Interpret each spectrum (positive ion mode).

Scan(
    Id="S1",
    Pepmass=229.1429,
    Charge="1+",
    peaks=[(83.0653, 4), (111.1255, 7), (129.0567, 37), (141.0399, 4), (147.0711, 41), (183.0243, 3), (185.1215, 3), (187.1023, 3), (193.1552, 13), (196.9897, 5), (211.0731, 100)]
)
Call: Ion formula probably C12H21O4+. A better scan would help confirm this. Some main peaks are unassigned, so the spectrum may be mixed. RT = 592 s

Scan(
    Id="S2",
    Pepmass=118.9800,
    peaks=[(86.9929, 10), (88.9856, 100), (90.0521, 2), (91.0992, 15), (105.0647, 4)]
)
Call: Likely inorganic or metal-containing ion. A better scan would help confirm this. Estimated probability 0.78. RT = 591 s

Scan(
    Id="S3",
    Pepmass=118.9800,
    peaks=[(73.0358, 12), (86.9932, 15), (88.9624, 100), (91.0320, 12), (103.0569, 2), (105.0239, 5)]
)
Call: Likely inorganic or metal-containing ion. A better scan would help confirm this. Estimated probability 0.78. RT = 592 s

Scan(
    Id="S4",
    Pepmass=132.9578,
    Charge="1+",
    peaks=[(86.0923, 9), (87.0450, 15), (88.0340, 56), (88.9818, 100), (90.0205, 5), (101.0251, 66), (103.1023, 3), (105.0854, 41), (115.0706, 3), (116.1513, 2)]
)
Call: Likely inorganic or metal-containing ion. A better scan would help confirm this. Estimated probability 0.71. RT = 594 s

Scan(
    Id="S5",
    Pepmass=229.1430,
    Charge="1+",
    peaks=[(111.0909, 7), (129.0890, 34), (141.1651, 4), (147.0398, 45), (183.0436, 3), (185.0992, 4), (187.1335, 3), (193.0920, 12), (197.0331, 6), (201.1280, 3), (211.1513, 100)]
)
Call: Ion formula probably C12H21O4+. A better scan would help confirm this. Some main peaks are unassigned, so the spectrum may be mixed. RT = 590 s

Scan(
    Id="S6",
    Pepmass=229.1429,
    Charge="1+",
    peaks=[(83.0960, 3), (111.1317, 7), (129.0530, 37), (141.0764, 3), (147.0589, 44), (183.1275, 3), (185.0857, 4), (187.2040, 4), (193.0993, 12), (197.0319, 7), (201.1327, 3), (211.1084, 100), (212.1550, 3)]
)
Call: Ion formula C12H21O4+; adduct and structure open. A better scan would help confirm this. Some main peaks are unassigned, so the spectrum may be mixed. RT = 591 s

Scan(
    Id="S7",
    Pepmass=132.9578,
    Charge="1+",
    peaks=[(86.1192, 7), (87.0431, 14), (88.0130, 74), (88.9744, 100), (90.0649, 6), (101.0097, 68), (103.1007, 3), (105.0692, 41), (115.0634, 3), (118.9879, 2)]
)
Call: Likely inorganic or metal-containing ion. A better scan would help confirm this. Estimated probability 0.70. RT = 591 s

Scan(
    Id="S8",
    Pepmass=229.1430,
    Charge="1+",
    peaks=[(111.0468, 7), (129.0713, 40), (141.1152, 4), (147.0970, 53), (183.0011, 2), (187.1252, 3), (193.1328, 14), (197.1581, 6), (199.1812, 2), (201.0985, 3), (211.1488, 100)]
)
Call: Ion formula probably C12H21O4+. A better scan would help confirm this. Some main peaks are unassigned, so the spectrum may be mixed. RT = 594 s

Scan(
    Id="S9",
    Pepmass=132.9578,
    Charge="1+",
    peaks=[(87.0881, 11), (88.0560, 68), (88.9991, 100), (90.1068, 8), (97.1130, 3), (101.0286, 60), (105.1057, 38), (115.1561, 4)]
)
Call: Likely inorganic or metal-containing ion. A better scan would help confirm this. Estimated probability 0.67. RT = 593 s

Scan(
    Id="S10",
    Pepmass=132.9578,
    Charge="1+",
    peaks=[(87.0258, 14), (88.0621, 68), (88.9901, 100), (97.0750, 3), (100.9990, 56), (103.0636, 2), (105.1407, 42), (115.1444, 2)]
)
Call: Likely inorganic or metal-containing ion. A better scan would help confirm this. Estimated probability 0.73. RT = 592 s

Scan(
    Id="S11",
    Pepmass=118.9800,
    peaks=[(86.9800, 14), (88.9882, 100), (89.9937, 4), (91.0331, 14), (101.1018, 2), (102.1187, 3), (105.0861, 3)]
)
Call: Likely inorganic or metal-containing ion. A better scan would help confirm this. Estimated probability 0.78. RT = 593 s

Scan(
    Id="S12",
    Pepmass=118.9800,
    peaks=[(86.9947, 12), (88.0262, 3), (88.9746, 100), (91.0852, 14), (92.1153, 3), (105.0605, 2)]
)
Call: Likely inorganic or metal-containing ion. A better scan would help confirm this. Estimated probability 0.78. RT = 594 s

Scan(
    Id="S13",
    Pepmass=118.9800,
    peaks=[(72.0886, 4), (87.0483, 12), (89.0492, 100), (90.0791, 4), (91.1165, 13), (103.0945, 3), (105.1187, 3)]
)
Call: Likely inorganic or metal-containing ion. A better scan would help confirm this. Estimated probability 0.78. RT = 591 s

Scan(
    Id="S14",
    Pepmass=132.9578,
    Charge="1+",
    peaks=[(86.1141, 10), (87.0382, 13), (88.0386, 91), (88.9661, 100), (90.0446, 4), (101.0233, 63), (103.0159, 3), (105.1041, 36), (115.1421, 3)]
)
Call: Likely inorganic or metal-containing ion. A better scan would help confirm this. Estimated probability 0.69. RT = 590 s

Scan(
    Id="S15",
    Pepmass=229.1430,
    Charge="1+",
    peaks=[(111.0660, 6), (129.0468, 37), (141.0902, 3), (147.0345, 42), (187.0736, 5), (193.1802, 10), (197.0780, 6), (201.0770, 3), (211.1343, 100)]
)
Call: Ion C12H21O4+, likely [M+H]+ of C12H20O4; structure open. A better scan would help confirm this. Estimated probability 0.73. RT = 593 s.
Fragment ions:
m/z 211.1343 C12H19O3+ (H2O lost)

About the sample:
Organism: Homo sapiens
Mass spectrometer: LTQ Orbitrap Velos (Thermo Scientific)
This injection: material: maternal plasma
Study: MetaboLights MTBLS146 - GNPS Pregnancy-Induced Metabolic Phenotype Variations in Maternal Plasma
